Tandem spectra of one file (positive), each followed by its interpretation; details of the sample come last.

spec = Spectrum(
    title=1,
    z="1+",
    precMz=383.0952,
    peakList=[(85.0295, 16), (97.0293, 15, "C5H5O2+"), (99.0456, 11), (103.0401, 10), (107.0870, 32), (114.0931, 9), (115.0285, 8), (120.0816, 9), (123.0456, 8), (125.0977, 48), (127.0408, 36), (143.1084, 35), (145.0511, 13), (181.0519, 15), (183.1021, 35, "C10H15O3+ (loss of C5H5NaO7)"), (184.0755, 18), (185.0448, 195, "C8H9O5+ (loss of C7H11NaO5)"), (186.0466, 13), (187.0477, 9), (199.0663, 17), (215.0406, 10, "C5H11O9+ (loss of C10H9NaO)"), (217.0778, 40), (221.0419, 107, "C9H10NaO5+ (loss of C6H10O5)"), (222.0491, 12), (223.0424, 16, "C5H12NaO8+ (loss of C10H8O2)"), (225.0409, 10), (225.1126, 32, "C12H17O4+ (loss of C3H3NaO6)"), (241.0393, 12), (242.9966, 18), (252.0762, 34), (259.0893, 13), (286.8834, 9), (380.4278, 10), (383.0944, 999, "precursor")]
)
[M+Na]+ of C15H20O10; probably Benzoic acid + 1O, 2MeO, O-Hex, COc1cc(C(=O)OC2OC(CO)C(O)C(O)C2O)cc(OC)c1O or a near isomer. RT 59 s.

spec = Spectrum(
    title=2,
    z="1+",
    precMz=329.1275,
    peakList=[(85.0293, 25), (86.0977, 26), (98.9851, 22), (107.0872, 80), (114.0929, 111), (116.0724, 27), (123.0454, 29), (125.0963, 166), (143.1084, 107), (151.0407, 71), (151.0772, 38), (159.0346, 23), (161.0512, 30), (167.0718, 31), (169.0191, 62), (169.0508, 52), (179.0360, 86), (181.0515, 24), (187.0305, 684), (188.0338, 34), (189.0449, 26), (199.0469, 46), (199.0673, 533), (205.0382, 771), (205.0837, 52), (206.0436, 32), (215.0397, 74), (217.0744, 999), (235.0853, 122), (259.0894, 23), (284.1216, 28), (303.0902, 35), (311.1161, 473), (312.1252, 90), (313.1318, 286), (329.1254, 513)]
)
Neutral losses: H2O to 311.1161. By mass alone: 169.0508 C9H5N4+. RT 60 s.

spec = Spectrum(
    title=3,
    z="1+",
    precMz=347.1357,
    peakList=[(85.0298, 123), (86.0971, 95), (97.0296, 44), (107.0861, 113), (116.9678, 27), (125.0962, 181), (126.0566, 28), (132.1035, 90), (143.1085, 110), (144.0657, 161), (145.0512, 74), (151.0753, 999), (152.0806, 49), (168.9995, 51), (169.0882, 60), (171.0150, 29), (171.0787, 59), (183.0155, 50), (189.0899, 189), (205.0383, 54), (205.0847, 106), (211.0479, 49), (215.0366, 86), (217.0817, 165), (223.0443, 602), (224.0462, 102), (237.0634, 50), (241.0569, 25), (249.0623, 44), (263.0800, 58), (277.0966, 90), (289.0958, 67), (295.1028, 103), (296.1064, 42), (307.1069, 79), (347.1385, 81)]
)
By mass alone: 145.0512 C7H5N4+, 144.0657 C6H10NO3+, 107.0861 C8H11+. RT 60 s.

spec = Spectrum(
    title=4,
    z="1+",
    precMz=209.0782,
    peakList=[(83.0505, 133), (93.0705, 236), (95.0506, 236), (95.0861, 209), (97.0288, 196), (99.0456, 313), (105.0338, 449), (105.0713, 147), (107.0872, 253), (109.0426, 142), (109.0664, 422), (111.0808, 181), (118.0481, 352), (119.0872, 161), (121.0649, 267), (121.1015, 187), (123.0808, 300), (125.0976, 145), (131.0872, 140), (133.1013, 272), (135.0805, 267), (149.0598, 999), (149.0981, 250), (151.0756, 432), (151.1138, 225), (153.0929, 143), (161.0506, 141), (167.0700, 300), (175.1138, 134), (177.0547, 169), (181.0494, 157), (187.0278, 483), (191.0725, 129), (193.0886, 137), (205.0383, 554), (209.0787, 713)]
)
Ion formula C9H14NaO4+; adduct and structure open. This ion alone may not settle the call. RT 60 s.

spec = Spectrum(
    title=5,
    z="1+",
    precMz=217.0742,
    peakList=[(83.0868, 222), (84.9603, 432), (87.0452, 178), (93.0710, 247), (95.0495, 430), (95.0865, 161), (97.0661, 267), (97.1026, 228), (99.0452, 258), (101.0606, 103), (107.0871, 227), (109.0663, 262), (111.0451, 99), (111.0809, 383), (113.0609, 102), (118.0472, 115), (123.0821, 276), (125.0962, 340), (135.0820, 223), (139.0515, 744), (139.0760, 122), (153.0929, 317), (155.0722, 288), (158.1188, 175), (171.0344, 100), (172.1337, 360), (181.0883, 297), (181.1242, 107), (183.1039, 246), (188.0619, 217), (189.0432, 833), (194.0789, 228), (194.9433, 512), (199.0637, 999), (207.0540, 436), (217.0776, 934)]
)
Neutral losses: H2O to 199.0637, C2H4 to 189.0432. By mass alone: 111.0809 C7H11O+, 95.0495 C6H7O+. RT 61 s.

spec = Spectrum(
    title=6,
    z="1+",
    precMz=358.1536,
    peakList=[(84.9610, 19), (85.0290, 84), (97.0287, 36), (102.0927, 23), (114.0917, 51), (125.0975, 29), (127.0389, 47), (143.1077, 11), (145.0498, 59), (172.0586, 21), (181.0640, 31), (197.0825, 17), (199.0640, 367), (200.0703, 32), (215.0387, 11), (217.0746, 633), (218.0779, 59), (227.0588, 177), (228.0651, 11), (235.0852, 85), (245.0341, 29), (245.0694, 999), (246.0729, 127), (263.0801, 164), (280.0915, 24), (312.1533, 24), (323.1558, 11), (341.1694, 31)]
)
By mass alone: 145.0498 C6H9O4+, 114.0917 C6H12NO+. RT 61 s.

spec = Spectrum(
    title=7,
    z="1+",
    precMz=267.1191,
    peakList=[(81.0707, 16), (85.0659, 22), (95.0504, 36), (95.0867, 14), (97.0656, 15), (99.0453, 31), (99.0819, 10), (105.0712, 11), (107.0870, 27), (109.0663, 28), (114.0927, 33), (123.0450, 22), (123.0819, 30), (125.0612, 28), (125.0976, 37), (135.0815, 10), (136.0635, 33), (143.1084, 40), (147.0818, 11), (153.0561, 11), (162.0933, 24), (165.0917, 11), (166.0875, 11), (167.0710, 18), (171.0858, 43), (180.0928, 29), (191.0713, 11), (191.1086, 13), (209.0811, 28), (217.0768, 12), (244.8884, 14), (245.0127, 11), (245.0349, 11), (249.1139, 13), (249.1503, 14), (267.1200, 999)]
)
Ion formula probably C12H20NaO5+. This scan alone may not settle the call. RT 62 s.

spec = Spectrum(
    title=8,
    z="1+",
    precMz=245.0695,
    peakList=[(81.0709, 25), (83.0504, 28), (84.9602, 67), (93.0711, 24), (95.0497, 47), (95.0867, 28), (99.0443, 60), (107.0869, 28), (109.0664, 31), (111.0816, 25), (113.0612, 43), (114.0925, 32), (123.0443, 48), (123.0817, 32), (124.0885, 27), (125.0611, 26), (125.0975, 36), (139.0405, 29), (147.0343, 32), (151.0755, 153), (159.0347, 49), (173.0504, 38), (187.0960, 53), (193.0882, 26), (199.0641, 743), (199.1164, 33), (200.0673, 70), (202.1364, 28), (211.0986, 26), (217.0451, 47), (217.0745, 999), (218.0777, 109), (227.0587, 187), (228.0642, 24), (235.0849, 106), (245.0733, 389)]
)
Likely metal adduct ion. This scan alone may not settle the call. RT 63 s.

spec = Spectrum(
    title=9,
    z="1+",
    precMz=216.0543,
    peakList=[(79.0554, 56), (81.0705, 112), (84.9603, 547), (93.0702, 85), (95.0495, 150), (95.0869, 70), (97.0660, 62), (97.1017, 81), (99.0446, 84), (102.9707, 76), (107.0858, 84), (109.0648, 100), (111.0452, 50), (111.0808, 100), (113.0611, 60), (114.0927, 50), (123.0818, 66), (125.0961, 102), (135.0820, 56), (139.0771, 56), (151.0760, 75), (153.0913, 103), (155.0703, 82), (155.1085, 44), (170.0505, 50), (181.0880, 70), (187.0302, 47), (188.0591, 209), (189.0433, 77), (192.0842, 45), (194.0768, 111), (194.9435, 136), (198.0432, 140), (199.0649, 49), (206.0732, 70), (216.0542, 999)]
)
Neutral losses: H2O to 198.0432, HCN to 189.0433, CO to 188.0591. By mass alone: 155.0703 C8H11O3+, 153.0913 C9H13O2+, 111.0808 C7H11O+, 109.0648 C7H9O+, 99.0446 C5H7O2+, 95.0495 C6H7O+. RT 64 s.

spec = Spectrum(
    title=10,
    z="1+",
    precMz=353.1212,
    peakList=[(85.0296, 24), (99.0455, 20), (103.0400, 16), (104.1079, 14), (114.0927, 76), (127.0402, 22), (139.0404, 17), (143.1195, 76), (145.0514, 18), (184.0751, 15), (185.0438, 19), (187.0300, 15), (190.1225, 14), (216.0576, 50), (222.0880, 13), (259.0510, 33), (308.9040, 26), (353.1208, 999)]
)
Ion formula probably C15H22NaO8+. This ion alone may not settle the call. RT 65 s.

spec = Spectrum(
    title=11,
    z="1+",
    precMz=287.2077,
    peakList=[(87.0446, 166, "C4H7O2+"), (97.0295, 36), (99.0455, 66), (99.0819, 35), (109.0660, 67), (111.0455, 103), (114.0930, 75), (114.1029, 135, "C5H12N3+ (loss of C8H15NO3)"), (116.0721, 67), (123.0442, 342, "C7H7O2+ (loss of C6H20N4O)"), (127.0403, 85), (130.0976, 163, "C5H12N3O+ (loss of C8H15NO2)"), (135.0440, 379, "C8H7O2+ (loss of C5H20N4O)"), (139.0391, 274, "C7H7O3+ (loss of C6H20N4)"), (143.1197, 70), (149.0252, 73), (151.0388, 137, "C8H7O3+ (loss of C5H20N4)"), (158.0943, 91), (163.0410, 81), (171.1151, 34), (182.1540, 415, "C11H20NO+ (loss of C2H7N3O2)"), (183.1597, 65), (184.1698, 205, "C11H22NO+ (loss of C2H5N3O2)"), (189.1286, 30), (212.0732, 32), (215.0605, 31), (228.1593, 187, "C12H22NO3+ (loss of CH5N3)"), (230.0849, 105), (241.0779, 69), (245.0461, 34), (252.1717, 48), (259.0637, 55), (259.0867, 46), (270.1844, 102), (271.1231, 122), (287.2070, 999, "precursor")]
)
Ion formula probably C13H27N4O3+. RT 66 s.

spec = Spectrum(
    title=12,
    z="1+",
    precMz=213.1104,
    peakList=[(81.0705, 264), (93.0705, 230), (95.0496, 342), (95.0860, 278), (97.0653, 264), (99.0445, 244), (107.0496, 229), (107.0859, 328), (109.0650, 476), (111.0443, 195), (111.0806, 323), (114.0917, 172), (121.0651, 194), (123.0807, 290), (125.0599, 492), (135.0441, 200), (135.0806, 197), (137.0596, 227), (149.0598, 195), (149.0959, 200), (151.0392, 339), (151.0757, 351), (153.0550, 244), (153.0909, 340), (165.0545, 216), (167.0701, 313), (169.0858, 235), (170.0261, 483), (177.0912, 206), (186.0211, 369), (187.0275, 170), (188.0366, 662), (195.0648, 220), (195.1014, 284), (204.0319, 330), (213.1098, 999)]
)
Ion formula probably C9H18NaO4+. RT 67 s.

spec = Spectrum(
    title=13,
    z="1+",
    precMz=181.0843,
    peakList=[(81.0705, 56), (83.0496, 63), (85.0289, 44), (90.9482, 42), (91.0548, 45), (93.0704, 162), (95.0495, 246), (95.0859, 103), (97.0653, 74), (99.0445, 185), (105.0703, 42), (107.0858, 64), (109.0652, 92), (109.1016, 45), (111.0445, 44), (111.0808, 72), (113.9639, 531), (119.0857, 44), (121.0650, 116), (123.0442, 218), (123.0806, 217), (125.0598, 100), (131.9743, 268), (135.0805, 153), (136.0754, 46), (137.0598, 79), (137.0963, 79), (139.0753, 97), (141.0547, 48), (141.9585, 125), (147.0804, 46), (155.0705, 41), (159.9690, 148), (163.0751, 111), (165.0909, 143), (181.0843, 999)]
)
By mass alone: 155.0705 C8H11O3+, 141.0547 C7H9O3+, 137.0963 C9H13O+, 137.0598 C8H9O2+, 136.0754 C8H10NO+, 125.0598 C7H9O2+, 123.0442 C7H7O2+, 121.0650 C8H9O+, 119.0857 C9H11+, 111.0808 C7H11O+, 111.0445 C6H7O2+, 109.1016 C8H13+, 109.0652 C7H9O+, 107.0858 C8H11+, 105.0703 C8H9+, 99.0445 C5H7O2+, 97.0653 C6H9O+, 95.0859 C7H11+, 85.0289 C4H5O2+, 83.0496 C5H7O+. RT 67 s.

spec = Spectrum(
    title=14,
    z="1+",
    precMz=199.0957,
    peakList=[(81.0704, 180, "C6H9+ (loss of C4H6O4)"), (83.0498, 132, "C5H7O+ (loss of C5H8O3)"), (83.0861, 142, "C6H11+ (loss of C4H4O4)"), (84.9602, 160), (91.0547, 147, "C7H7+ (loss of C3H8O4)"), (93.0703, 372, "C7H9+ (loss of C3H6O4)"), (95.0496, 863, "C6H7O+ (loss of C4H8O3)"), (95.0860, 163, "C7H11+ (loss of C3H4O4)"), (97.0652, 205, "C6H9O+ (loss of C4H6O3)"), (98.9846, 150), (99.0444, 249, "C5H7O2+ (loss of C5H8O2)"), (99.0810, 134, "C6H11O+ (loss of C4H4O3)"), (100.0761, 122), (101.0965, 117, "C6H13O+ (loss of C4H2O3)"), (107.0494, 129, "C7H7O+ (loss of C3H8O3)"), (107.0858, 215, "C8H11+ (loss of C2H4O4)"), (109.0651, 218, "C7H9O+ (loss of C3H6O3)"), (111.0807, 245, "C7H11O+ (loss of C3H4O3)"), (121.0649, 221, "C8H9O+ (loss of C2H6O3)"), (123.0442, 307, "C7H7O2+ (loss of C3H8O2)"), (123.0806, 349), (128.9509, 146), (135.0806, 441), (137.0597, 139, "C8H9O2+ (loss of C2H6O2)"), (137.0977, 110), (139.0753, 298, "C8H11O2+ (loss of C2H4O2)"), (140.0468, 999, "C7H8O3+•"), (141.0540, 109, "C7H9O3+ (loss of C3H6O)"), (146.9611, 125), (153.0908, 362, "C9H13O2+ (loss of CH2O2)"), (155.0702, 441, "C8H11O3+ (loss of C2H4O)"), (163.0750, 171, "C10H11O2+ (loss of 2 H2O)"), (165.0909, 123), (181.0857, 963, "C10H13O3+ (loss of H2O)"), (182.0907, 107), (199.0943, 399, "precursor")]
)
Ion formula C10H15O4+; adduct and structure open. This scan alone may not settle the call. RT 67 s.

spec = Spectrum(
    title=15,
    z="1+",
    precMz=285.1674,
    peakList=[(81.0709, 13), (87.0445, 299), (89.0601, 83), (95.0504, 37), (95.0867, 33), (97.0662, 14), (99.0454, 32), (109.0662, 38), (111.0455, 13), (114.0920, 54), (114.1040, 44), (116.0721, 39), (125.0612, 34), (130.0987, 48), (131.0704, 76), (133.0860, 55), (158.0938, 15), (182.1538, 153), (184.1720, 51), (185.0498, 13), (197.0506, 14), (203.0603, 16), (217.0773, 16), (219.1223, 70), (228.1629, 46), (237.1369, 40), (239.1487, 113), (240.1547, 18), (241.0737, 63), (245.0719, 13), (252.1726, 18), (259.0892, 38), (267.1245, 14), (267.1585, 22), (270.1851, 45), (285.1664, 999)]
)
By mass alone: 133.0860 C6H13O3+, 131.0704 C6H11O3+, 89.0601 C4H9O2+, 87.0445 C4H7O2+. Often a marker: 133.0860 (polyethylene glycol unit), 89.0601 (polyethylene glycol unit); isomers are possible. RT 68 s.

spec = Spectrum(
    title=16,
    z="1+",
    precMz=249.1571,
    peakList=[(81.0711, 44), (83.0501, 15), (84.9607, 14), (85.0661, 59), (86.0977, 13), (95.0503, 36), (95.0868, 17), (99.0454, 41), (101.0611, 16), (105.0707, 13), (107.0869, 52), (109.0662, 48), (111.0807, 70, "C7H11O+ (loss of C5H11N2NaO)"), (121.0660, 13), (123.0821, 35), (125.0975, 45), (135.0819, 34), (136.0733, 999, "C6H11NNaO+ (loss of C6H11NO)"), (137.0611, 13), (137.0764, 86), (145.1018, 27), (147.0814, 14), (149.0972, 16), (151.0772, 35), (155.1073, 13), (162.0923, 20), (167.1089, 45), (175.1126, 13), (185.1192, 15), (191.0720, 14), (191.1084, 15), (195.1040, 36), (197.1200, 13), (215.1309, 13), (245.0363, 15), (249.1576, 200, "precursor")]
)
Ion formula probably C12H22N2NaO2+. This ion alone may not settle the call. RT 68 s.

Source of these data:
Organism: Homo sapiens
MS platform: Q Exactive
Preparation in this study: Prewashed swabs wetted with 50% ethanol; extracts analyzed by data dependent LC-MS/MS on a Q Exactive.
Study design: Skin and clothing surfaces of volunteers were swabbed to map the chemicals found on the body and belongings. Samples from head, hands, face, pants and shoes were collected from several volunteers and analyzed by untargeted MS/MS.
This injection: material: skin and surface swab; extract: 50% ethanol swab
Title: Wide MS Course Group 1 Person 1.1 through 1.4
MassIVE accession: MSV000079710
